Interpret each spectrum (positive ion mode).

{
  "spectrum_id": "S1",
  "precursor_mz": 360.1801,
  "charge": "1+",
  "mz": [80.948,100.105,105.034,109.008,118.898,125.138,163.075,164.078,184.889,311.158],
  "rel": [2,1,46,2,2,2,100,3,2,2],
  "assignment": ["","","C7H5O+","","","","C10H11O2+","","",""]
}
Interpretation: [M+NH4]+ of C20H22O5; best candidate, uncertain: Di(propylene glycol) dibenzoate, CC(COCC(C)OC(=O)c1ccccc1)OC(=O)c1ccccc1. Class: Benzene and substituted derivatives. RT 8.7 min.
Candidates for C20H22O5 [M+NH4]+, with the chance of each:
  Di(propylene glycol) dibenzoate, CC(COCC(C)OC(=O)c1ccccc1)OC(=O)c1ccccc1 (0.63)
  2-(2-benzoyloxypropoxy)propyl benzoate, CC(COC(=O)c1ccccc1)OCC(C)OC(=O)c1ccccc1 (0.14)
  2-(1-benzoyloxypropan-2-yloxy)propyl benzoate, CC(COC(=O)c1ccccc1)OC(C)COC(=O)c1ccccc1 (0.06)
  3-(3-benzoyloxypropoxy)propyl benzoate, O=C(OCCCOCCCOC(=O)c1ccccc1)c1ccccc1 (0.04)
  something else (0.13)

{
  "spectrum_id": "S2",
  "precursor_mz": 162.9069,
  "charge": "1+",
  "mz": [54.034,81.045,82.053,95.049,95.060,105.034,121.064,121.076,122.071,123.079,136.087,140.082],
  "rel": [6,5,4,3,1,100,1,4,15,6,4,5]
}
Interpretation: Unassigned. RT 9.0 min.

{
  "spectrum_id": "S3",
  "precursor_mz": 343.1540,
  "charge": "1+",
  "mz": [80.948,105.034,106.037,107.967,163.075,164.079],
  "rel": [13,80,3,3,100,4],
  "assignment": ["","C7H5O+","","","C10H11O2+",""]
}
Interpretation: Likely Di(propylene glycol) dibenzoate, CC(COCC(C)OC(=O)c1ccccc1)OC(=O)c1ccccc1 or a close isomer (C20H22O5, [M+H]+). Class: Benzene and substituted derivatives. RT 9.3 min.
Candidates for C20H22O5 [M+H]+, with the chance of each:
  Di(propylene glycol) dibenzoate, CC(COCC(C)OC(=O)c1ccccc1)OC(=O)c1ccccc1 (0.30)
  2-(2-benzoyloxypropoxy)propyl benzoate, CC(COC(=O)c1ccccc1)OCC(C)OC(=O)c1ccccc1 (0.11)
  3-(3-benzoyloxypropoxy)propyl benzoate, O=C(OCCCOCCCOC(=O)c1ccccc1)c1ccccc1 (0.10)
  2-(1-benzoyloxypropan-2-yloxy)propyl benzoate, CC(COC(=O)c1ccccc1)OC(C)COC(=O)c1ccccc1 (0.09)
  something else (0.40)

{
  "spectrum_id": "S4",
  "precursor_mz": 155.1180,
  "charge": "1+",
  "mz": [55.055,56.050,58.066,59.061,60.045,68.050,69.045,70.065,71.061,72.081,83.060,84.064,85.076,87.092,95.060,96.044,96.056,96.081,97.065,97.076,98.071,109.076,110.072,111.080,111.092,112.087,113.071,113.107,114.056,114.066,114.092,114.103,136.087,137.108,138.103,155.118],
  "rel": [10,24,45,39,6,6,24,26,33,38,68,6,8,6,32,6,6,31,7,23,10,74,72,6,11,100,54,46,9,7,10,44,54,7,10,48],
  "assignment": ["C4H7+","C3H6N+ (loss of C5H9NO)","C3H8N+ (loss of C5H7NO)","C2H7N2+ (loss of C6H8O)","C2H6NO+ (loss of C6H9N)","C4H6N+ (loss of C4H9NO)","C3H5N2+ (loss of C5H10O)","C4H8N+ (loss of C4H7NO)","C3H7N2+ (loss of C5H8O)","C4H10N+ (loss of C4H5NO)","C4H7N2+ (loss of C4H8O)","","C4H9N2+ (loss of C4H6O)","C4H11N2+ (loss of C4H4O)","C5H7N2+ (loss of C3H8O)","C5H6NO+ (loss of C3H9N)","","C6H10N+ (loss of C2H5NO)","C6H9O+ (loss of C2H6N2)","C5H9N2+ (loss of C3H6O)","","C6H9N2+ (loss of C2H6O)","","","C6H11N2+ (loss of C2H4O)","","C5H9N2O+ (loss of C3H6)","C6H13N2+ (loss of C2H2O)","","","C6H12NO+ (loss of C2H3N)","","","C8H13N2+ (loss of H2O)","","precursor"]
}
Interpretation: Ion formula probably C8H15N2O+. RT 9.5 min.

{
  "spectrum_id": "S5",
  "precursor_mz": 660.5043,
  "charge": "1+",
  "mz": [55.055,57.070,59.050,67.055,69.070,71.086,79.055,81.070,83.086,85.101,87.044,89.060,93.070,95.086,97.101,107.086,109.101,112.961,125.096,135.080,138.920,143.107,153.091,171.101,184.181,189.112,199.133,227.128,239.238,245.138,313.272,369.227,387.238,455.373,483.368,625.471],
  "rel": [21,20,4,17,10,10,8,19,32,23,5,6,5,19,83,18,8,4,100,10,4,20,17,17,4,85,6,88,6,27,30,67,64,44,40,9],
  "assignment": ["C4H7+","C4H9+","C3H7O+","C5H7+","C5H9+","C5H11+","C6H7+","C6H9+","C6H11+","C6H13+","C4H7O2+","","C7H9+","C7H11+","C7H13+","C8H11+","C8H13+","","C8H13O+","C9H11O+","","C8H15O2+","C9H13O2+","C9H15O3+","","C9H17O4+","C11H19O3+","C12H19O4+","C16H31O+","C12H21O5+","","","C20H35O7+","C27H51O5+","C28H51O6+","C36H65O8+ (loss of H2O + NH3)"]
}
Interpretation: Ion formula probably C36H70NO9+. RT 8.8 min.

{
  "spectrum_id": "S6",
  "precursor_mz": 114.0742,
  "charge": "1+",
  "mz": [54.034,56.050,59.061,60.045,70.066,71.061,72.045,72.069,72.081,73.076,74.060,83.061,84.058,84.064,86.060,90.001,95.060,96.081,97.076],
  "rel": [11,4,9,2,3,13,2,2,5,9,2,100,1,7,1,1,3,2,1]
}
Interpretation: Ion formula C5H9N2O+; adduct and structure open. What was isolated is the M+1 isotope of that ion. RT 9.3 min.

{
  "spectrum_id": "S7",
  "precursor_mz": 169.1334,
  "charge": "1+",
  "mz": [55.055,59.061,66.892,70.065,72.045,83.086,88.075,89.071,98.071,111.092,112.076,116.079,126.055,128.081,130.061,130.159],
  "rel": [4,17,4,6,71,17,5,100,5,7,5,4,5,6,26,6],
  "assignment": ["C4H7+","C2H7N2+","","C4H8N+ (loss of C5H9NO)","C3H6NO+ (loss of C6H11N)","C6H11+ (loss of C3H6N2O)","C4H10NO+ (loss of C5H7N)","C3H9N2O+ (loss of C6H8)","","C6H11N2+ (loss of C3H6O)","C6H10NO+ (loss of C3H7N)","","","","",""]
}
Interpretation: C9H17N2O+; most likely C9H16N2O as [M+H]+. No structure assigned. RT 9.3 min.

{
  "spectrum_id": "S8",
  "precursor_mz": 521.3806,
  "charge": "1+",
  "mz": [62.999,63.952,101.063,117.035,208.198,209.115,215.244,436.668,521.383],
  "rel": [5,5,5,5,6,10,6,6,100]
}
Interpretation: Ion formula probably C29H54NaO6+. RT 8.8 min.

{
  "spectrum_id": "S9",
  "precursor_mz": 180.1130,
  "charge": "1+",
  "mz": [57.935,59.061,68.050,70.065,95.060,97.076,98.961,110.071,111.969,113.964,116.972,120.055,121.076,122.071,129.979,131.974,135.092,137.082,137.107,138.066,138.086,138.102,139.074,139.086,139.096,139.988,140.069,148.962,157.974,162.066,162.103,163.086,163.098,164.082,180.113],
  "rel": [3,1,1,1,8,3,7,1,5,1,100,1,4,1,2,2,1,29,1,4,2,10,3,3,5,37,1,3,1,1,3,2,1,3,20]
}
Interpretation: Ion formula probably C9H14N3O+. This spectrum alone may not be enough to confirm it. Much of the strong signal is not assigned to this ion. RT 9.1 min.

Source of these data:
Species: Homo sapiens
Acquired on: Q Exactive
Sample: dose: 1 mg feces; material: feces; method: C18 RP-UHPLC Q Exactive positive
Title: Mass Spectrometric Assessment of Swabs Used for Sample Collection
